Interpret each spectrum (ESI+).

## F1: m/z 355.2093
m/z 81.0700/0.180 = C6H9+; 93.0698/0.181 = C7H9+; 95.0855/0.294 = C7H11+; 105.0699/0.128 = C8H9+; 107.0855/0.198 = C8H11+; 113.0960/0.122 = C7H13O+; 121.1011/0.134 = C9H13+; 133.1011/0.177; 135.1167/0.332 = C10H15+; 145.1011/0.207 = C11H13+; 147.1168/0.259 = C11H15+; 153.0887/0.127; 153.1274/0.120 = C10H17O+; 159.1168/0.297 = C12H15+; 161.1325/0.135 = C12H17+; 167.0679/0.133; 199.1480/0.139; 213.1638/0.163 = C16H21+; 235.1322/0.182 = C14H19O3+; 295.1508/0.202; 295.1872/0.263; 355.2095/1.000 = precursor
Annotation: Ion formula probably C19H31O6+. This scan alone may not settle the call. Observed at 268 s.

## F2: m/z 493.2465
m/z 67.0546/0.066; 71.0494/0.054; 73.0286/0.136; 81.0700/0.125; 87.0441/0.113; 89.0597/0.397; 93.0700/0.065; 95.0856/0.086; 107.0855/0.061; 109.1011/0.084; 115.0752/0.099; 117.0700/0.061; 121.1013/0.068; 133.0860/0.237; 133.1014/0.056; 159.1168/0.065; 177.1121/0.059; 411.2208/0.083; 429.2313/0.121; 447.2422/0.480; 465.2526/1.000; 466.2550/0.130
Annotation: Ion formula probably C22H38NO11+. What was isolated is the M+1 isotope of that ion. Observed at 265 s.

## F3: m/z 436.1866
m/z 71.0494/0.036; 81.0699/0.016; 84.0809/0.017; 89.0596/0.021; 95.0854/0.020; 105.0699/0.016; 119.0855/0.020; 131.0856/0.019; 133.1011/0.036; 175.1118/0.090 = C12H15O+; 235.1328/0.164 = C14H19O3+; 253.1333/0.062 = C16H17N2O+; 271.1435/0.072 = C16H19N2O2+; 281.1279/0.138 = C17H17N2O2+; 284.1148/0.022; 299.1384/1.000 = C17H19N2O3+; 300.1416/0.076; 317.1356/0.068; 347.2730/0.019; 377.1572/0.197; 418.3313/0.019; 436.1865/0.204 = precursor
Annotation: C24H26N3O5+; most likely C24H25N3O5 as [M+H]+. No structure assigned. This scan alone may not settle the call. Observed at 269 s.

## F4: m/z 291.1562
m/z 57.0703/0.035 = C4H9+; 67.0546/0.058 = C5H7+; 69.0701/0.057 = C5H9+; 79.0544/0.036 = C6H7+; 81.0700/0.445 = C6H9+; 83.0857/0.060 = C6H11+; 85.0285/0.046 = C4H5O2+; 85.0648/0.417 = C5H9O+; 93.0700/0.028 = C7H9+; 95.0855/0.296 = C7H11+; 97.1012/0.043 = C7H13+; 99.0804/0.581 = C6H11O+; 107.0855/0.036 = C8H11+; 109.1011/0.036 = C8H13+; 121.1010/0.031 = C9H13+; 137.1325/0.211 = C10H17+; 155.1430/0.592 = C10H19O+; 215.1649/0.040 = C12H23O3+; 229.1563/0.604 = C14H22NaO+; 230.1591/0.039; 273.1461/0.078 = C15H22NaO3+; 291.1561/1.000 = precursor
Annotation: Ion formula probably C15H24NaO4+. Observed at 263 s.

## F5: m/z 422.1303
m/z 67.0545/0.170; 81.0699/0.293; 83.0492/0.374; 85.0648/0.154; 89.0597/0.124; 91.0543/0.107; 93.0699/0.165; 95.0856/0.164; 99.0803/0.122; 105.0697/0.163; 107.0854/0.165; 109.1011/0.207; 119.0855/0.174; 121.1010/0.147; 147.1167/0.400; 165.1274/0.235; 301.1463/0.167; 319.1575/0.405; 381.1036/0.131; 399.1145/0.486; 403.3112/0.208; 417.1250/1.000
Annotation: Small ions: 165.1274 C11H17O+, 147.1167 C11H15+, 121.1010 C9H13+, 119.0855 C9H11+, 109.1011 C8H13+, 107.0854 C8H11+, 105.0697 C8H9+, 99.0803 C6H11O+, 95.0856 C7H11+, 93.0699 C7H9+, 91.0543 C7H7+, 89.0597 C4H9O2+, 85.0648 C5H9O+, 83.0492 C5H7O+, 81.0699 C6H9+, 67.0545 C5H7+. No formula scored well. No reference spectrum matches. Observed at 266 s.

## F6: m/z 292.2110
m/z 55.0547/0.065 = C4H7+; 57.0703/0.059 = C4H9+; 60.0812/0.113; 67.0545/0.138 = C5H7+; 69.0701/0.061 = C5H9+; 79.0544/0.099 = C6H7+; 81.0700/0.770 = C6H9+; 83.0856/0.100 = C6H11+; 85.0285/0.523 = C4H5O2+; 85.0648/0.714 = C5H9O+; 91.0542/0.104 = C7H7+; 93.0699/0.109 = C7H9+; 95.0855/0.585 = C7H11+; 99.0804/0.878 = C6H11O+; 105.0697/0.073 = C8H9+; 107.0854/0.079 = C8H11+; 119.0854/0.066 = C9H11+; 133.1012/0.062; 137.1324/0.325 = C10H17+; 155.1430/1.000 = C10H19O+; 233.1145/0.141; 247.1455/0.076
Annotation: C14H30NO5+; most likely C14H26O5 as [M+NH4]+. No structure assigned. Observed at 264 s.

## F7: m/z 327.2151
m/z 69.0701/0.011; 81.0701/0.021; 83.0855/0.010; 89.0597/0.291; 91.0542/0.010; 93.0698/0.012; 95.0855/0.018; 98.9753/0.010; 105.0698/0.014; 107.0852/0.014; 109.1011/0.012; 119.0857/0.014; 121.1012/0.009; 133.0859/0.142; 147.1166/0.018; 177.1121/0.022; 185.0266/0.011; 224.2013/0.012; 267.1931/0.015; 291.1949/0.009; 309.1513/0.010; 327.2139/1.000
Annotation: Small ions: 147.1166 C11H15+, 95.0855 C7H11+, 89.0597 C4H9O2+, 81.0701 C6H9+. Commonly read as 89.0597 (polyethylene glycol unit), though other structures fit. Candidate ion formulas, none certain: C18H31O5+ (score 0.28, explains 82%). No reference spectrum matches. Observed at 264 s.

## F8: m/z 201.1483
m/z 55.0547/0.318 = C4H7+; 57.0340/0.072 = C3H5O+; 57.0704/0.056 = C4H9+; 59.0496/0.101 = C3H7O+; 61.0288/0.040; 67.0546/0.153 = C5H7+; 69.0702/0.038; 71.0494/0.051 = C4H7O+; 79.0544/0.033; 81.0700/1.000 = C6H9+; 83.0856/0.628 = C6H11+; 85.0648/0.105 = C5H9O+; 95.0855/0.061 = C7H11+; 98.9753/0.025; 99.0803/0.023; 116.9859/0.031; 123.1168/0.536 = C9H15+; 125.0023/0.031; 126.0437/0.041; 131.9743/0.024; 134.9965/0.034; 141.1275/0.024
Annotation: C11H21O3+; most likely C11H20O3 as [M+H]+. No structure assigned. Observed at 263 s.

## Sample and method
Species: Homo sapiens
Mass spectrometer: Q Exactive
Study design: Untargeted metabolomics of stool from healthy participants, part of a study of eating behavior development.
Clinical group: healthy
Method: C18 RP-UHPLC, Q Exactive, positive mode
Material: stool
Extract: ethanol-water (9:1)
Study: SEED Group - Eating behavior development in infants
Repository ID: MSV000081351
